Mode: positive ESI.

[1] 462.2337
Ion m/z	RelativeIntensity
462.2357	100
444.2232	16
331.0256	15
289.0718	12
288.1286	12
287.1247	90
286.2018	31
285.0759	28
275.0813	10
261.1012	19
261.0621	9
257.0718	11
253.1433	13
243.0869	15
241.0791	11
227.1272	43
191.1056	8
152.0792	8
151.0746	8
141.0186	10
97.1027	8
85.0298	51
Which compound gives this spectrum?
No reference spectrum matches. No confident formula. Mass differences fit H2O to 444.2232, C6H8O6 to 286.2018. Fragments with one fitting formula: 141.0186 C6H5O4+. Observed at 3.3 min.

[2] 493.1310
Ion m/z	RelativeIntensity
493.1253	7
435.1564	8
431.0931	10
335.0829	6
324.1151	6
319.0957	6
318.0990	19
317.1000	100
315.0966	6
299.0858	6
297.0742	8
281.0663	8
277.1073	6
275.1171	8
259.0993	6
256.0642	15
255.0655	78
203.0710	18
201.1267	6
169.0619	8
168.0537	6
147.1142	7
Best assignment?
Best ion formula, uncertain: C21H26NaO12+. Observed at 3.2 min.
Assigned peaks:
  169.0619 C10H10NaO+
  201.1267 C14H17O+
  203.0710 C12H11O3+
  255.0655 C15H11O4+
  277.1073 C15H17O5+
  281.0663 C13H13O7+
  297.0742 C15H14NaO5+
  317.1000 C15H18NaO6+
  319.0957 C20H15O4+

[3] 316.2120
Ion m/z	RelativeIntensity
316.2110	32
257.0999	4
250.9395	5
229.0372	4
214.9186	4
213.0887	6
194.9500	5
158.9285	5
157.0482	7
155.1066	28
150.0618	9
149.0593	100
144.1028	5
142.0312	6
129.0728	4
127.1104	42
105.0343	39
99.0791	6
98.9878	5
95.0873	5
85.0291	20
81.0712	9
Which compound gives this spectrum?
Best ion formula, uncertain: C16H30NO5+. Observed at 3.1 min.
Assigned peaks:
  85.0291 C4H5O2+
  105.0343 C7H5O+
  144.1028 C7H14NO2+
  149.0593 C9H9O2+
  155.1066 C9H15O2+
  316.2110 precursor

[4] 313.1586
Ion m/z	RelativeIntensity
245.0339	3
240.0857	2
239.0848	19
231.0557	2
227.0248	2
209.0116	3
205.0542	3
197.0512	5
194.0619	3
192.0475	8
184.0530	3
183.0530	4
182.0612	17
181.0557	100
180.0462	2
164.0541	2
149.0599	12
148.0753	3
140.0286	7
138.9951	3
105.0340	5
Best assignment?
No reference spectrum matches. Formula candidates: C15H25N2O3S+ (score 0.16, explains 51%). Observed at 3.0 min.

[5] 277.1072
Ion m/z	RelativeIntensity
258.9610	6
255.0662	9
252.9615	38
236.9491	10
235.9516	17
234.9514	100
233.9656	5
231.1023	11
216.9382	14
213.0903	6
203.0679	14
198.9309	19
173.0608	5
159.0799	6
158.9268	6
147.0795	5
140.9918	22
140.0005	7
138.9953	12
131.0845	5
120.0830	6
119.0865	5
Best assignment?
Ion C15H17O5+, likely [M+H]+ of C15H16O5; structure open. Some main peaks are unassigned, so the spectrum may be mixed. Observed at 3.2 min.

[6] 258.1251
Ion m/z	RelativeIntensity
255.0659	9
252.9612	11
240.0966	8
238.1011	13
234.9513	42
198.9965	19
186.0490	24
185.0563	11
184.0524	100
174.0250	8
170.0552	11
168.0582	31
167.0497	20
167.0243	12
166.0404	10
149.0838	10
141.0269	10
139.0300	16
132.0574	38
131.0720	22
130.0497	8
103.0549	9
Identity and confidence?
Best ion formula, uncertain: C13H21ClNO2+. Observed at 3.2 min.
Possible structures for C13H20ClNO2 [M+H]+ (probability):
  CC(NC(C)(C)C)C(O)c1cccc(Cl)c1O (in silico), p=0.06
  CC(NC(C)(C)C)C(O)c1cc(Cl)ccc1O (in silico), p=0.04
  something else, p=0.90
Assigned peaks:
  103.0549 C8H7+
  132.0574 C6H11ClN+
  139.0300 C8H8Cl+
  149.0838 C9H11NO+•
  167.0497 C9H10ClN+•
  168.0582 C9H11ClN+ (loss of C4H10O2)
  184.0524 C9H11ClNO+ (loss of C4H10O)

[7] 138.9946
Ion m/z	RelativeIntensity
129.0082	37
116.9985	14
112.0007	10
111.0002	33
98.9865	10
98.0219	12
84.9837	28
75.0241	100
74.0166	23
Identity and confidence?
Best ion formula, uncertain: C7H4ClO+. The call may need more than this one scan. Observed at 3.2 min.

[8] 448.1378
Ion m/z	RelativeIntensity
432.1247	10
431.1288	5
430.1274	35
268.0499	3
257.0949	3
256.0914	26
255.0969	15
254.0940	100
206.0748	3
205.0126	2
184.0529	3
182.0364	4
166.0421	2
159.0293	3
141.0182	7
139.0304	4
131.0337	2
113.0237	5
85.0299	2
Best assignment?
Best ion formula, uncertain: C19H27ClNO9+. Observed at 2.8 min.
Assigned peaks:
  113.0237 C5H5O3+
  141.0182 C6H5O4+
  254.0940 C13H17ClNO2+
  430.1274 C19H25ClNO8+ (loss of H2O)

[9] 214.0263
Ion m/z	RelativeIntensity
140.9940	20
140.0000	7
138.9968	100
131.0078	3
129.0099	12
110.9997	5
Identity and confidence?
Composition C9H9ClNO3+; not identified further. Some main peaks are unassigned, so the spectrum may be mixed. Observed at 3.2 min.

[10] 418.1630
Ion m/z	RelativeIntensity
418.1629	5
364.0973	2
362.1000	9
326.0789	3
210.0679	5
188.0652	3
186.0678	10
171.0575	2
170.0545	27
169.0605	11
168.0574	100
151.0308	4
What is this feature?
[M+H]+ of C19H28ClNO7; probably CC(NC(C)(C)C)C(OC1OC(C(=O)O)C(O)C(O)C1O)c1cccc(Cl)c1 or a near isomer. Observed at 3.2 min.
Possible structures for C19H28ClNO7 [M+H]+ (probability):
  CC(NC(C)(C)C)C(OC1OC(C(=O)O)C(O)C(O)C1O)c1cccc(Cl)c1, p=0.74
  CC(C(O)c1cccc(Cl)c1)N(C1OC(C(=O)O)C(O)C(O)C1O)C(C)(C)C, p=0.05
  something else, p=0.21
Assigned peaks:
  168.0574 C9H11ClN+
  186.0678 C9H13ClNO+
  210.0679 C11H13ClNO+
  362.1000 C15H21ClNO7+ (loss of C4H8)
  418.1629 precursor

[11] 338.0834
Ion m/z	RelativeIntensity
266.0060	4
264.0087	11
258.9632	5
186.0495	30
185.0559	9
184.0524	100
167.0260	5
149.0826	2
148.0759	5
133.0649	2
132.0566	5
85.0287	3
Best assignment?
Best ion formula, uncertain: C13H21ClNO5S+. Observed at 2.9 min.
Assigned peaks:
  132.0566 C6H11ClN+
  148.0759 C9H10NO+
  167.0260 C9H8ClO+
  184.0524 C9H11ClNO+
  186.0495 C12H10S+•
  264.0087 C9H11ClNO4S+ (loss of C4H10O)

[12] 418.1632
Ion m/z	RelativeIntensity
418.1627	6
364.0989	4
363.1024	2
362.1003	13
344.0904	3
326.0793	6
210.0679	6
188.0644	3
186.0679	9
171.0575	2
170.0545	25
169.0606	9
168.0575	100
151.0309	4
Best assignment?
[M+H]+ of C19H28ClNO7; probably CC(NC(C)(C)C)C(OC1OC(C(=O)O)C(O)C(O)C1O)c1cccc(Cl)c1 or a near isomer. Observed at 3.1 min.
Possible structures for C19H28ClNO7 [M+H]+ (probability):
  CC(NC(C)(C)C)C(OC1OC(C(=O)O)C(O)C(O)C1O)c1cccc(Cl)c1, p=0.74
  CC(C(O)c1cccc(Cl)c1)N(C1OC(C(=O)O)C(O)C(O)C1O)C(C)(C)C, p=0.05
  something else, p=0.21
Assigned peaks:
  168.0575 C9H11ClN+
  186.0679 C9H13ClNO+
  210.0679 C11H13ClNO+
  362.1003 C15H21ClNO7+ (loss of C4H8)
  418.1627 precursor

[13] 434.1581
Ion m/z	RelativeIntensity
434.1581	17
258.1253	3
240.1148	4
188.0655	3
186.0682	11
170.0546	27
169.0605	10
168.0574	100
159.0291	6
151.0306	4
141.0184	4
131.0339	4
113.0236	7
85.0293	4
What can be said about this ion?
Ion C19H29ClNO8+, likely [M+H]+ of C19H28ClNO8; structure open. Observed at 3.1 min.
Assigned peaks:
  113.0236 C5H5O3+
  159.0291 C6H7O5+
  168.0574 C9H11ClN+
  186.0682 C9H13ClNO+
  434.1581 precursor

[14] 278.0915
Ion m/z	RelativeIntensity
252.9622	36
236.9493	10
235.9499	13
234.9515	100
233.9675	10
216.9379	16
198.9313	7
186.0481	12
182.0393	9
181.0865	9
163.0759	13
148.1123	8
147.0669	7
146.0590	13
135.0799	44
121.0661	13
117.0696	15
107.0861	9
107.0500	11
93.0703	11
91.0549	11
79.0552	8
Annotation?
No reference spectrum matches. No confident formula. Fragments with one fitting formula: 147.0669 C7H7N4+, 117.0696 C9H9+, 107.0861 C8H11+, 93.0703 C7H9+, 91.0549 C7H7+. Observed at 2.8 min.

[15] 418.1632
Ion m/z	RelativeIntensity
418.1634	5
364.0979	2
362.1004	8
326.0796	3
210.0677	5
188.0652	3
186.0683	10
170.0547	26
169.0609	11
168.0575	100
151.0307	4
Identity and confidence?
[M+H]+ of C19H28ClNO7; probably CC(NC(C)(C)C)C(OC1OC(C(=O)O)C(O)C(O)C1O)c1cccc(Cl)c1 or a near isomer. Observed at 3.2 min.
Possible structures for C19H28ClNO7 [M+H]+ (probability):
  CC(NC(C)(C)C)C(OC1OC(C(=O)O)C(O)C(O)C1O)c1cccc(Cl)c1, p=0.74
  CC(C(O)c1cccc(Cl)c1)N(C1OC(C(=O)O)C(O)C(O)C1O)C(C)(C)C, p=0.05
  something else, p=0.21
Assigned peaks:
  151.0307 C9H8Cl+
  168.0575 C9H11ClN+
  186.0683 C9H13ClNO+
  210.0677 C11H13ClNO+
  362.1004 C15H21ClNO7+ (loss of C4H8)
  418.1634 precursor

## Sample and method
Sample origin: Homo sapiens
Acquired on: impact
Method: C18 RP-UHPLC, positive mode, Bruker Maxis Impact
Material: Urine
Clinical group: non-type 1 diabetes
Project: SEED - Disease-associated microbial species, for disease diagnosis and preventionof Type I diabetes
Tags: SEED Grants, GNPS, Metabolomics, Type 1 Diabetes
